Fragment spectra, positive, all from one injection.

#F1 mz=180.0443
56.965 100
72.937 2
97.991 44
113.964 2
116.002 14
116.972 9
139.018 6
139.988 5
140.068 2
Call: Likely calcium adduct ion: CaC6H10N3O+. It comes off at 6.1 min.

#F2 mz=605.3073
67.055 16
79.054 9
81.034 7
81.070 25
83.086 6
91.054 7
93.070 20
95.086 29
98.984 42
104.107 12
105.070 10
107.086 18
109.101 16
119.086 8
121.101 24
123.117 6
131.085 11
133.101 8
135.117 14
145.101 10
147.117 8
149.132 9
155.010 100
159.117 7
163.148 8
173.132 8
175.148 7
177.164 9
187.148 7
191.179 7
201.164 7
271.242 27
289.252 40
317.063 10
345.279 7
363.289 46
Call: Ion formula probably C29H50O11P+. It comes off at 6.1 min.
Fragment ions: 67.055 = C5H7+ | 79.054 = C6H7+ | 81.034 = C5H5O+ | 81.070 = C6H9+ | 83.086 = C6H11+ | 91.054 = C7H7+ | 93.070 = C7H9+ | 95.086 = C7H11+ | 98.984 = H4O4P+ | 105.070 = C8H9+ | 107.086 = C8H11+ | 109.101 = C8H13+ | 119.086 = C9H11+ | 121.101 = C9H13+ | 123.117 = C9H15+ | 131.085 = C10H11+ | 133.101 = C10H13+ | 135.117 = C10H15+ | 145.101 = C11H13+ | 147.117 = C11H15+ | 149.132 = C11H17+ | 155.010 = C3H8O5P+ | 159.117 = C12H15+ | 163.148 = C12H19+ | 173.132 = C13H17+ | 175.148 = C13H19+ | 177.164 = C13H21+ | 187.148 = C14H19+ | 191.179 = C14H23+ | 201.164 = C15H21+ | 271.242 = C20H31+ | 289.252 = C20H33O+ | 317.063 = C9H18O10P+ | 345.279 = C23H37O2+ | 363.289 = C23H39O3+

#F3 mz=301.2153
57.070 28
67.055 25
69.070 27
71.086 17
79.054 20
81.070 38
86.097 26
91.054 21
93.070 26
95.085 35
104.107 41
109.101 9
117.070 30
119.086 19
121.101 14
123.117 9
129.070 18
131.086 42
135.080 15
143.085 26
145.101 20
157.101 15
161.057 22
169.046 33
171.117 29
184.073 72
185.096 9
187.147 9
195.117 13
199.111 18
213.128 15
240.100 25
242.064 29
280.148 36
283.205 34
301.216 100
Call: Precursor loses H2O to 283.205. Small ions: 171.117 C13H15+, 157.101 C12H13+, 145.101 C11H13+, 143.085 C11H11+, 135.080 C9H11O+, 131.086 C10H11+, 129.070 C10H9+, 123.117 C9H15+, 121.101 C9H13+, 119.086 C9H11+, 117.070 C9H9+, 109.101 C8H13+, 95.085 C7H11+, 93.070 C7H9+, 91.054 C7H7+, 86.097 C5H12N+, 81.070 C6H9+, 79.054 C6H7+, 71.086 C5H11+, 69.070 C5H9+, 67.055 C5H7+, 57.070 C4H9+. No confident formula. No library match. It comes off at 6.1 min.

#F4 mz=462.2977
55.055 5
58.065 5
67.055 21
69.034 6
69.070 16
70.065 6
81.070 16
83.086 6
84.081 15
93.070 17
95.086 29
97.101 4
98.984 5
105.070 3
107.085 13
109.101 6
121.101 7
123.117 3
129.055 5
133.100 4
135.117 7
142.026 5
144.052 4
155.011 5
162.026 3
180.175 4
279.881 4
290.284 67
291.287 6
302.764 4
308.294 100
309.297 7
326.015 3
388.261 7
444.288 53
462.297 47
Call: Likely the lipid LPE O-18:3 (C23H44NO6P, [M+H]+). It comes off at 6.2 min.
Fragment ions: 55.055 = C4H7+ | 58.065 = C3H8N+ | 67.055 = C5H7+ | 69.034 = C4H5O+ | 69.070 = C5H9+ | 70.065 = C4H8N+ | 81.070 = C6H9+ | 83.086 = C6H11+ | 84.081 = C5H10N+ | 93.070 = C7H9+ | 95.086 = C7H11+ | 98.984 = H4O4P+ | 107.085 = C8H11+ | 109.101 = C8H13+ | 121.101 = C9H13+ | 129.055 = C6H9O3+ | 133.100 = C10H13+ | 135.117 = C10H15+ | 142.026 = C2H9NO4P+ | 155.011 = C3H8O5P+ | 180.175 = C12H22N+ | 290.284 = C20H36N+ (C3H9O6P lost) | 308.294 = C20H38NO+ (C3H7O5P lost) | 388.261 = C20H39NO4P+ (C3H6O2 lost) | 444.288 = C23H43NO5P+ (H2O lost) | 462.297 = C23H45NO6P+ precursor

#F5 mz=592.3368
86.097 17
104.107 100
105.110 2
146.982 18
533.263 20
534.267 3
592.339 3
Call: Likely the lipid LPC 22:5 (C30H52NO7P, [M+Na]+). It comes off at 6.2 min.
Fragment ions: 86.097 = C5H12N+ | 104.107 = C5H14NO+ | 146.982 = C2H5NaO4P+ | 533.263 = C27H43NaO7P+ (C3H9N lost) | 592.339 = C30H52NNaO7P+ precursor

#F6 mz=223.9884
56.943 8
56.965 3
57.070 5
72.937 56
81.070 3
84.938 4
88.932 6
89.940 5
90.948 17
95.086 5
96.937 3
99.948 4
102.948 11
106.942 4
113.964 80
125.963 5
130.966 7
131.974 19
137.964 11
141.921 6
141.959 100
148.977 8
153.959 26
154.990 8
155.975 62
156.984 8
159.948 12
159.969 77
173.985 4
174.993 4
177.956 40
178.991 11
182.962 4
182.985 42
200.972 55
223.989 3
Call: Likely inorganic or metal-containing ion. It comes off at 6.2 min.

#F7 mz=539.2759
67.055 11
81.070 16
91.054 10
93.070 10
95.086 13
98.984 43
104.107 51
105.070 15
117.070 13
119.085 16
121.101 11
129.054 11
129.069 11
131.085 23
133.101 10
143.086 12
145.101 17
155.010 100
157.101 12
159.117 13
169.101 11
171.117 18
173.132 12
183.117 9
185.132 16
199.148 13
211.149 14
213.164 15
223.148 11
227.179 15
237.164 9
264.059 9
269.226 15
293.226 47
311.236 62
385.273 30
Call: Small ions: 173.132 C13H17+, 171.117 C13H15+, 169.101 C13H13+, 159.117 C12H15+, 157.101 C12H13+, 145.101 C11H13+, 143.086 C11H11+, 133.101 C10H13+, 131.085 C10H11+, 129.069 C10H9+, 129.054 C6H9O3+, 121.101 C9H13+, 119.085 C9H11+, 117.070 C9H9+, 105.070 C8H9+, 104.107 C5H14NO+, 95.086 C7H11+, 93.070 C7H9+, 91.054 C7H7+, 81.070 C6H9+, 67.055 C5H7+. No confident formula. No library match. It comes off at 6.2 min.

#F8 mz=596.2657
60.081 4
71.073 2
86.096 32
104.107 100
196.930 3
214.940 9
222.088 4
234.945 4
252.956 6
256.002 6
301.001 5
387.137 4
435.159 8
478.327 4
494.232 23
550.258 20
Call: Small ions: 104.107 C5H14NO+, 86.096 C5H12N+. No confident formula. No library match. It comes off at 6.3 min.

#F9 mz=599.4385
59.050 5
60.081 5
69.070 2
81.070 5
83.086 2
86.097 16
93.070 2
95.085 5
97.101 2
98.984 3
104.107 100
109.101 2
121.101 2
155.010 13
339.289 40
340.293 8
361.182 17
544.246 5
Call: Tentatively the lipid LPC 21:0;O (C29H60NO8P, [M+NH4]+). It comes off at 6.3 min.
Fragment ions: 59.050 = C3H7O+ | 60.081 = C3H10N+ | 81.070 = C6H9+ | 86.097 = C5H12N+ | 95.085 = C7H11+ | 104.107 = C5H14NO+ | 155.010 = C3H8O5P+

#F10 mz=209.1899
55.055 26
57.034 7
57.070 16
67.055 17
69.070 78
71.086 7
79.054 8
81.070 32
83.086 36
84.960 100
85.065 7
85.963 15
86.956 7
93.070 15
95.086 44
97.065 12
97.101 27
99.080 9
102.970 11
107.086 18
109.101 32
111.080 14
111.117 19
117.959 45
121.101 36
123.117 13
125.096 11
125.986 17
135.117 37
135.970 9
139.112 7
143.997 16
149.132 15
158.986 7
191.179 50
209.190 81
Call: The ion is C14H25O+. It comes off at 6.3 min.
Fragment ions: 55.055 = C4H7+ (C10H18O lost) | 57.034 = C3H5O+ (C11H20 lost) | 57.070 = C4H9+ (C10H16O lost) | 67.055 = C5H7+ (C9H18O lost) | 69.070 = C5H9+ (C9H16O lost) | 71.086 = C5H11+ (C9H14O lost) | 79.054 = C6H7+ (C8H18O lost) | 81.070 = C6H9+ (C8H16O lost) | 83.086 = C6H11+ (C8H14O lost) | 85.065 = C5H9O+ (C9H16 lost) | 93.070 = C7H9+ (C7H16O lost) | 95.086 = C7H11+ (C7H14O lost) | 97.065 = C6H9O+ (C8H16 lost) | 97.101 = C7H13+ (C7H12O lost) | 99.080 = C6H11O+ (C8H14 lost) | 107.086 = C8H11+ (C6H14O lost) | 109.101 = C8H13+ (C6H12O lost) | 111.080 = C7H11O+ (C7H14 lost) | 111.117 = C8H15+ (C6H10O lost) | 121.101 = C9H13+ (C5H12O lost) | 123.117 = C9H15+ (C5H10O lost) | 125.096 = C8H13O+ (C6H12 lost) | 135.117 = C10H15+ (C4H10O lost) | 139.112 = C9H15O+ (C5H10 lost) | 149.132 = C11H17+ (C3H8O lost) | 191.179 = C14H23+ (H2O lost) | 209.190 = C14H25O+ precursor

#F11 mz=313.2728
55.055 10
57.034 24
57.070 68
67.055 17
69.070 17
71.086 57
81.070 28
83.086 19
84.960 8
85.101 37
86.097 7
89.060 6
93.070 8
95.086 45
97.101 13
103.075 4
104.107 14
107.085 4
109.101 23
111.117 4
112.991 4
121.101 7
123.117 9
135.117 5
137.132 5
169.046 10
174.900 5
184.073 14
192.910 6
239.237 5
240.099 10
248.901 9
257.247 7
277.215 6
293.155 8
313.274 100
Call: Small ions: 137.132 C10H17+, 123.117 C9H15+, 111.117 C8H15+, 109.101 C8H13+, 107.085 C8H11+, 104.107 C5H14NO+, 103.075 C5H11O2+, 97.101 C7H13+, 95.086 C7H11+, 93.070 C7H9+, 89.060 C4H9O2+, 86.097 C5H12N+, 85.101 C6H13+, 83.086 C6H11+, 81.070 C6H9+, 71.086 C5H11+, 69.070 C5H9+, 67.055 C5H7+, 57.070 C4H9+, 57.034 C3H5O+, 55.055 C4H7+. No confident formula. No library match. It comes off at 6.3 min.

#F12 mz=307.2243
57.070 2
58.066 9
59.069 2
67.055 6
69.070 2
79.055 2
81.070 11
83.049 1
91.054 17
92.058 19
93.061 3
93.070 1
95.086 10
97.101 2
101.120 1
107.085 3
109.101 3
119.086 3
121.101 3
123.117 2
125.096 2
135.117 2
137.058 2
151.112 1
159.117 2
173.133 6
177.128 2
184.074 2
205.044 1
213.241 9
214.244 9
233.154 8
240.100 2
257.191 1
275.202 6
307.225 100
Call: Ion formula probably C17H32NaO3+. Another ion of the same compound would help confirm this. It comes off at 6.3 min.

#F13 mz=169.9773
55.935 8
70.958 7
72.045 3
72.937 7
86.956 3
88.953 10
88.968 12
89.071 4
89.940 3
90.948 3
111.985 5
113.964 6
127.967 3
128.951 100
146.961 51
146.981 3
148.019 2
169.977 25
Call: Likely inorganic or metal-containing ion. It comes off at 6.3 min.

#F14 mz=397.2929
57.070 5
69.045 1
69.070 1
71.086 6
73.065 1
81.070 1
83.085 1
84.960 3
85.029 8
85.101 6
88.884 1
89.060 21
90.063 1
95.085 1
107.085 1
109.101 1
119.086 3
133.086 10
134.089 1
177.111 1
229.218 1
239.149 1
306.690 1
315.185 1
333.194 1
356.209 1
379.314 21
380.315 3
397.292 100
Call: Small ions: 133.086 C6H13O3+, 119.086 C9H11+, 89.060 C4H9O2+, 85.101 C6H13+, 85.029 C4H5O2+, 71.086 C5H11+, 57.070 C4H9+. No confident formula. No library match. It comes off at 6.3 min.

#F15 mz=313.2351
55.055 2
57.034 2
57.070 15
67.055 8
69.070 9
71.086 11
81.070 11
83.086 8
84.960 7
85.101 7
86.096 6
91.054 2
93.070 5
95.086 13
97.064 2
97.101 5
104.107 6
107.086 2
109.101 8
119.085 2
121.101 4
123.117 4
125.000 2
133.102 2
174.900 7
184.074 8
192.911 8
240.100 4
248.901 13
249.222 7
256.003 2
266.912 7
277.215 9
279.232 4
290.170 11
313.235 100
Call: Precursor loses 2 H2O to 277.215. Small ions: 109.101 C8H13+, 107.086 C8H11+, 104.107 C5H14NO+, 97.101 C7H13+, 95.086 C7H11+, 93.070 C7H9+, 91.054 C7H7+, 86.096 C5H12N+, 85.101 C6H13+, 83.086 C6H11+, 81.070 C6H9+, 71.086 C5H11+, 69.070 C5H9+, 67.055 C5H7+, 57.070 C4H9+, 57.034 C3H5O+, 55.055 C4H7+. No confident formula. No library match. It comes off at 6.3 min.

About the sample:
Source: Mus musculus
Mass spectrometer: Q Exactive
Preparation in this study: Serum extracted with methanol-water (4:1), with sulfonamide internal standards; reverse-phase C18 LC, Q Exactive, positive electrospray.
Run details: strain: C57BL/6N; extract: methanol-water (4:1); treatment: sleep deprivation; material: serum; method: C18 reverse phase, positive mode, Q Exactive
Data set: ONR Primary - plasma
MassIVE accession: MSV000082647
